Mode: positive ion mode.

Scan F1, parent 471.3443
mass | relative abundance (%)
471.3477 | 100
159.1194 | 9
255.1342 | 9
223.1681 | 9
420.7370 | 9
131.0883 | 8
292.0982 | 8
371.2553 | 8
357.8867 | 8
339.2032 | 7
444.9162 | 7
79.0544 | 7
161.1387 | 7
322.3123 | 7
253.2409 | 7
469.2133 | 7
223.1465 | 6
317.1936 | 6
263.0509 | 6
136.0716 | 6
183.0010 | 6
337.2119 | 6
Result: Tentative composition C30H47O4+. This scan alone may not settle the call. tR 6.6 min.

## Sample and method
Species: Homo sapiens
Instrument: impact
Clinical group: healthy
Extract: ethanol-water (9:1)
Time: day 24
Method: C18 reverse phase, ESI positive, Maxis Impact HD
Material: feces
Dataset: Malawi Legume Study
Repository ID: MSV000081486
